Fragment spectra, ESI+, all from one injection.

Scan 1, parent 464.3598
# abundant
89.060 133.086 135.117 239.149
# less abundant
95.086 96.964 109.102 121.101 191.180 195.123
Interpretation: Tentative composition C24H50NO7+. The call may need more than this one scan. (p = 0.81). RT 757 s. CE 27.5.
Assigned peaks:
  95.086: C7H11+
  109.102: C8H13+
  191.180: C14H23+
  195.123: C8H19O5+
  239.149: C10H23O6+
Structure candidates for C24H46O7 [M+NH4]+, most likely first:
  0.48 Tetraethylene glycol di(2-ethylhexanoate), CCCCC(CC)C(=O)OCCOCCOCCOCCOC(=O)C(CC)CCCC
  0.03 2-[2-[2-(2-octanoyloxyethoxy)ethoxy]ethoxy]ethyl octanoate, CCCCCCCC(=O)OCCOCCOCCOCCOC(=O)CCCCCCC
  0.49 something else

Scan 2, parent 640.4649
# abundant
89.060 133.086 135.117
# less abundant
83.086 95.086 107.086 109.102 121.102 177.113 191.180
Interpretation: Tentative composition C32H66NO11+. The call may need more than this one scan. (p = 0.79). RT 770 s. CE 27.5.
Assigned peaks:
  83.086: C6H11+
  89.060: C4H9O2+
  95.086: C7H11+
  107.086: C8H11+
  109.102: C8H13+
  133.086: C6H13O3+
  177.113: C8H17O4+
  191.180: C14H23+

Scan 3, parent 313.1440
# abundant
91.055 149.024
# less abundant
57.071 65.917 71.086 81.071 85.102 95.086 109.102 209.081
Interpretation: [M+H]+ of C19H20O4; probably Benzyl butyl phthalate, CCCCOC(=O)c1ccccc1C(=O)OCc1ccccc1 or a near isomer. (p = 0.88) The spectrum may be mixed. RT 766 s. CE 27.5.
Assigned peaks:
  57.071: C4H9+
  71.086: C5H11+
  81.071: C6H9+
  85.102: C6H13+
  91.055: C7H7+
  95.086: C7H11+
  109.102: C8H13+
  149.024: C8H5O3+
  209.081: C11H13O4+
Structure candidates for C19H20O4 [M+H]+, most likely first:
  0.88 Benzyl butyl phthalate, CCCCOC(=O)c1ccccc1C(=O)OCc1ccccc1
  0.12 something else

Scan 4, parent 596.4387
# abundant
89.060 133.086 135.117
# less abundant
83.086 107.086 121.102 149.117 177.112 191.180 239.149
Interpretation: Tentative composition C30H62NO10+. (p = 0.52). RT 759 s. CE 27.5.
Assigned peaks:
  83.086: C6H11+
  89.060: C4H9O2+
  107.086: C8H11+
  133.086: C6H13O3+
  177.112: C8H17O4+
  191.180: C14H23+
  239.149: C10H23O6+

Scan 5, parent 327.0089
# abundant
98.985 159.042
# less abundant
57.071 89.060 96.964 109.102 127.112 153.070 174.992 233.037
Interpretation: Tentative composition C9H19Cl3O4P+. The spectrum may be mixed. RT 760 s. CE 27.5.

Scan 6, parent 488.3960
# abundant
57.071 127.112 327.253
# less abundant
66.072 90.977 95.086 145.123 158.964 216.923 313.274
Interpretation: Composition C27H54NO6+; not identified further. RT 763 s. CE 27.5.

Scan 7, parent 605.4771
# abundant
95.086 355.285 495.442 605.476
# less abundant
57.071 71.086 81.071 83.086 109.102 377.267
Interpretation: Ion C35H66NaO6+, likely [M+Na]+ of C35H66O6; structure open. (p = 0.97). RT 757 s. CE 27.5.
Assigned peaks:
  57.071: C4H9+
  71.086: C5H11+
  81.071: C6H9+
  83.086: C6H11+
  95.086: C7H11+
  109.102: C8H13+
  377.267: C21H38NaO4+
  605.476: C35H66NaO6+ precursor

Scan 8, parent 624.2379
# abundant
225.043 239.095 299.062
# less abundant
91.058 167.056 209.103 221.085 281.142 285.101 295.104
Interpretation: Reads as siloxane background ion. (p = 0.95). RT 767 s. CE 27.5.

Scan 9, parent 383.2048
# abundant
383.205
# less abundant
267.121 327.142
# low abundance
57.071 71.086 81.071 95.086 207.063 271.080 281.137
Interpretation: Likely Tributyl citrate, CCCCOC(=O)CC(O)(CC(=O)OCCCC)C(=O)OCCCC (C18H32O7, [M+Na]+). (p = 0.89). RT 766 s. CE 27.5.
Assigned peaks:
  57.071: C4H9+
  71.086: C5H11+
  81.071: C6H9+
  95.086: C7H11+
  207.063: C9H12NaO4+
  267.121: C12H20NaO5+
  271.080: C10H16NaO7+
  281.137: C13H22NaO5+
  327.142: C14H24NaO7+ loss of C4H8
  383.205: C18H32NaO7+ precursor
Structure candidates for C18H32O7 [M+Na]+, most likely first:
  0.89 Tributyl citrate, CCCCOC(=O)CC(O)(CC(=O)OCCCC)C(=O)OCCCC
  0.06 tris(2-methylpropyl) 2-hydroxypropane-1,2,3-tricarboxylate, CC(C)COC(=O)CC(O)(CC(=O)OCC(C)C)C(=O)OCC(C)C
  0.05 something else

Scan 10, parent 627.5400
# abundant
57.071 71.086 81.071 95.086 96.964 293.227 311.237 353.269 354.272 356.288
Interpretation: Tentative composition C37H72NO6+. What was isolated is the M+1 isotope of that ion. (p = 0.78). RT 770 s. CE 27.5.

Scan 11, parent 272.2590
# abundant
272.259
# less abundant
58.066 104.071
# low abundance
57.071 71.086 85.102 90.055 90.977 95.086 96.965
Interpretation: Tentatively 2-(Dodecyldimethylammonio)acetate, CCCCCCCCCCCC[N+](C)(C)CC(=O)[O-] or a related isomer (C16H33NO2, [M+H]+). Likely class: Carboxylic acids and derivatives. (p = 0.69). RT 758 s. CE 27.5.
Assigned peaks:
  57.071: C4H9+
  58.066: C3H8N+
  71.086: C5H11+
  85.102: C6H13+
  90.055: C3H8NO2+
  95.086: C7H11+
  104.071: C4H10NO2+
  272.259: C16H34NO2+ precursor
Structure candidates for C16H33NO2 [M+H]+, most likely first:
  0.69 2-(Dodecyldimethylammonio)acetate, CCCCCCCCCCCC[N+](C)(C)CC(=O)[O-]
  0.31 something else

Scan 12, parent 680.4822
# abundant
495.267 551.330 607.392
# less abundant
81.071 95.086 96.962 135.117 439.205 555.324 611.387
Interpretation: Tentatively Tris(2,4-di-tert-butylphenyl)phosphate, CC(C)(C)c1ccc(OP(=O)(Oc2ccc(C(C)(C)C)cc2C(C)(C)C)Oc2ccc(C(C)(C)C)cc2C(C)(C)C)c(C(C)(C)C)c1 or a related isomer (C42H63O4P, [M+NH4]+). Likely class: Organic phosphoric acids and derivatives. (p = 0.60). RT 770 s. CE 27.5.
Assigned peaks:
  81.071: C6H9+
  95.086: C7H11+
  439.205: C26H32O4P+
  495.267: C30H40O4P+
  551.330: C34H48O4P+
  607.392: C38H56O4P+ loss of C4H11N
Structure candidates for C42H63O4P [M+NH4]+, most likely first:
  0.30 Tris(2,4-di-tert-butylphenyl)phosphate, CC(C)(C)c1ccc(OP(=O)(Oc2ccc(C(C)(C)C)cc2C(C)(C)C)Oc2ccc(C(C)(C)C)cc2C(C)(C)C)c(C(C)(C)C)c1
  0.70 something else

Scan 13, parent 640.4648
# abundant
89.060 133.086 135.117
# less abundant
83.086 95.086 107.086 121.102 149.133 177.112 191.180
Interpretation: Tentative composition C32H66NO11+. The call may need more than this one scan. (p = 0.79). RT 760 s. CE 27.5.
Assigned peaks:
  83.086: C6H11+
  89.060: C4H9O2+
  95.086: C7H11+
  107.086: C8H11+
  133.086: C6H13O3+
  177.112: C8H17O4+
  191.180: C14H23+

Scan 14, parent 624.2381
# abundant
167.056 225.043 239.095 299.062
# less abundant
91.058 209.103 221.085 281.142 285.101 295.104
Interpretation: Reads as siloxane background ion. (p = 0.95). RT 756 s. CE 27.5.

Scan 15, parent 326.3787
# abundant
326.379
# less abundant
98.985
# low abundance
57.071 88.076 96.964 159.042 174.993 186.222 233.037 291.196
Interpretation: Tentative composition C22H48N+. RT 764 s. CE 27.5.

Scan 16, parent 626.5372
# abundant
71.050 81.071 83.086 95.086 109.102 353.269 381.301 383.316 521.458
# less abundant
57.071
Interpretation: Tentative composition C37H72NO6+. (p = 0.81). RT 761 s. CE 27.5.
Assigned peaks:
  57.071: C4H9+
  71.050: C4H7O+
  81.071: C6H9+
  83.086: C6H11+
  95.086: C7H11+
  109.102: C8H13+
  381.301: C23H41O4+
  383.316: C23H43O4+
  521.458: C33H61O4+

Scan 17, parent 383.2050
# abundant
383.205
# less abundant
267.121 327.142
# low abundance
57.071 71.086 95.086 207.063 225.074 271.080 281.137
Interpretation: Likely Tributyl citrate, CCCCOC(=O)CC(O)(CC(=O)OCCCC)C(=O)OCCCC (C18H32O7, [M+Na]+). Likely class: Carboxylic acids and derivatives. (p = 0.89). RT 756 s. CE 27.5.
Assigned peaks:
  57.071: C4H9+
  71.086: C5H11+
  95.086: C7H11+
  207.063: C9H12NaO4+
  225.074: C9H14NaO5+
  267.121: C12H20NaO5+
  271.080: C10H16NaO7+
  281.137: C13H22NaO5+
  327.142: C14H24NaO7+ loss of C4H8
  383.205: C18H32NaO7+ precursor
Structure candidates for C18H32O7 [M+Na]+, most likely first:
  0.89 Tributyl citrate, CCCCOC(=O)CC(O)(CC(=O)OCCCC)C(=O)OCCCC
  0.06 tris(2-methylpropyl) 2-hydroxypropane-1,2,3-tricarboxylate, CC(C)COC(=O)CC(O)(CC(=O)OCC(C)C)C(=O)OCC(C)C
  0.05 something else

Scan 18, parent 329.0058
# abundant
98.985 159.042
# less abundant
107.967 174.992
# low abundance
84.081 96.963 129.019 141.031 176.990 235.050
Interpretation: Tentative composition C9H19Cl3O4P+. What was isolated is the M+2 isotope of that ion. RT 763 s. CE 27.5.

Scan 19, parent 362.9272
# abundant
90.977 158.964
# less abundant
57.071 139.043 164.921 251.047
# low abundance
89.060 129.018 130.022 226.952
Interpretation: Reads as salt cluster ion (C5H5O10Na6+). (p = 0.94). RT 760 s. CE 27.5.

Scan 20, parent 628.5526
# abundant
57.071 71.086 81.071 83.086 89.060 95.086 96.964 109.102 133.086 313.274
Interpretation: Tentative composition C37H74NO6+. RT 760 s. CE 27.5.
Assigned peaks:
  57.071: C4H9+
  71.086: C5H11+
  81.071: C6H9+
  83.086: C6H11+
  95.086: C7H11+
  109.102: C8H13+
  313.274: C19H37O3+

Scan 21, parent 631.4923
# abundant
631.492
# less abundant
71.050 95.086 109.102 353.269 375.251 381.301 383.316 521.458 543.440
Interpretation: Ion C37H68NaO6+, likely [M+Na]+ of C37H68O6; structure open. (p = 0.90). RT 762 s. CE 27.5.
Assigned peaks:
  71.050: C4H7O+
  95.086: C7H11+
  109.102: C8H13+
  375.251: C21H36NaO4+
  543.440: C33H60NaO4+ loss of C4H8O2
  631.492: C37H68NaO6+ precursor

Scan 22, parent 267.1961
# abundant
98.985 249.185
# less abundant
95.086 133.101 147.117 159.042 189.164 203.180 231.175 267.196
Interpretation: Composition C16H27O3+; not identified further. (p = 0.96). RT 771 s. CE 27.5.
Assigned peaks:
  95.086: C7H11+
  133.101: C10H13+
  147.117: C11H15+
  189.164: C14H21+ loss of C2H6O3
  203.180: C15H23+ loss of CH2O2 + H2O
  231.175: C16H23O+ loss of 2 H2O
  249.185: C16H25O2+ loss of H2O
  267.196: C16H27O3+ precursor

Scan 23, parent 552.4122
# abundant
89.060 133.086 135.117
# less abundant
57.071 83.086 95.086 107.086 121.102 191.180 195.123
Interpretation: Tentative composition C28H58NO9+. (p = 0.64). RT 764 s. CE 27.5.
Assigned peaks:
  57.071: C4H9+
  83.086: C6H11+
  89.060: C4H9O2+
  95.086: C7H11+
  107.086: C8H11+
  133.086: C6H13O3+
  191.180: C14H23+
  195.123: C8H19O5+

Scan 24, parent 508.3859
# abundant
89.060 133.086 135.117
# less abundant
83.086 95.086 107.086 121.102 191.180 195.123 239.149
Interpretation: Ion C26H54NO8+, likely [M+NH4]+ of C26H50O8; structure open. (p = 0.77). RT 764 s. CE 27.5.
Assigned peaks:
  83.086: C6H11+
  89.060: C4H9O2+
  95.086: C7H11+
  107.086: C8H11+
  133.086: C6H13O3+
  191.180: C14H23+
  195.123: C8H19O5+
  239.149: C10H23O6+

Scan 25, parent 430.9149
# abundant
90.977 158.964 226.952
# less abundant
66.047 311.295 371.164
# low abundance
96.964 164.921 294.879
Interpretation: Reads as salt cluster ion (C6H6O12Na7+). (p = 0.84). RT 765 s. CE 27.5.

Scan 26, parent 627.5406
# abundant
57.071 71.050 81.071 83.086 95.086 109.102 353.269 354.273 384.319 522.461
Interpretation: Tentative composition C37H72NO6+. Likely class: Glycerolipids. What was isolated is the M+1 isotope of that ion. (p = 0.79). RT 759 s. CE 27.5.

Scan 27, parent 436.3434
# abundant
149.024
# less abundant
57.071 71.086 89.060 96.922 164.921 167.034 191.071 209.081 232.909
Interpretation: Tentatively Diisononyl phthalate, CC(C)CCCCCCOC(=O)c1ccccc1C(=O)OCCCCCCC(C)C or a related isomer (C26H42O4, [M+NH4]+). (p = 0.68). RT 756 s. CE 27.5.
Assigned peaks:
  57.071: C4H9+
  71.086: C5H11+
  149.024: C8H5O3+
  167.034: C8H7O4+
  191.071: C11H11O3+
  209.081: C11H13O4+
Structure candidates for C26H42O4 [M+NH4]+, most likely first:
  0.27 Diisononyl phthalate, CC(C)CCCCCCOC(=O)c1ccccc1C(=O)OCCCCCCC(C)C
  0.03 3-O-pentadecyl 1-O-propyl benzene-1,3-dicarboxylate, CCCCCCCCCCCCCCCOC(=O)c1cccc(C(=O)OCCC)c1
  0.03 Dinonyl phthalate, CCCCCCCCCOC(=O)c1ccccc1C(=O)OCCCCCCCCC
  0.03 Octyl decyl phthalate, CCCCCCCCCCOC(=O)c1ccccc1C(=O)OCCCCCCCC
  0.64 something else

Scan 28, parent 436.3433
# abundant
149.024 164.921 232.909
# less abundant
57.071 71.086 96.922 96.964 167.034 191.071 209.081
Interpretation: Tentatively Diisononyl phthalate, CC(C)CCCCCCOC(=O)c1ccccc1C(=O)OCCCCCCC(C)C or a related isomer (C26H42O4, [M+NH4]+). Likely class: Benzene and substituted derivatives. (p = 0.67). RT 767 s. CE 27.5.
Assigned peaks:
  57.071: C4H9+
  71.086: C5H11+
  149.024: C8H5O3+
  167.034: C8H7O4+
  191.071: C11H11O3+
  209.081: C11H13O4+
Structure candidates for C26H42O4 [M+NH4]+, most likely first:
  0.27 Diisononyl phthalate, CC(C)CCCCCCOC(=O)c1ccccc1C(=O)OCCCCCCC(C)C
  0.03 3-O-pentadecyl 1-O-propyl benzene-1,3-dicarboxylate, CCCCCCCCCCCCCCCOC(=O)c1cccc(C(=O)OCCC)c1
  0.03 Dinonyl phthalate, CCCCCCCCCOC(=O)c1ccccc1C(=O)OCCCCCCCCC
  0.03 Octyl decyl phthalate, CCCCCCCCCCOC(=O)c1ccccc1C(=O)OCCCCCCCC
  0.64 something else

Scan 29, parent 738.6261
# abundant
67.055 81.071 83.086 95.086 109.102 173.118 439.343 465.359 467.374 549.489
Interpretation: Tentative composition C44H84NO7+. RT 771 s. CE 27.5.
Assigned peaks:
  67.055: C5H7+
  81.071: C6H9+
  83.086: C6H11+
  95.086: C7H11+
  109.102: C8H13+
  173.118: C9H17O3+
  439.343: C26H47O5+
  465.359: C28H49O5+
  467.374: C28H51O5+
  549.489: C35H65O4+

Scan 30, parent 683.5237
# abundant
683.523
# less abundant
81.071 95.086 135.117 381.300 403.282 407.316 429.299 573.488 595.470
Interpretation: Ion C41H72NaO6+, likely [M+Na]+ of C41H72O6; structure open. Likely class: Glycerolipids. (p = 0.89). RT 770 s. CE 27.5.
Assigned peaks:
  81.071: C6H9+
  95.086: C7H11+
  381.300: C21H42NaO4+
  407.316: C23H44NaO4+
  429.299: C25H42NaO4+
  573.488: C35H66NaO4+
  683.523: C41H72NaO6+ precursor

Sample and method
Organism or sample type: Homo sapiens
Acquired on: Thermo Q Exactive Orbitrap
Sample metadata: material: adipose tissue; clinical group: healthy; extract: hexane phase (neutral lipids); chromatography: Reversed phase; Thermo Accucore C18 (150 x 2.1mm,2.6um); extraction phase: HEX; sample source: Gluteal WAT
Study: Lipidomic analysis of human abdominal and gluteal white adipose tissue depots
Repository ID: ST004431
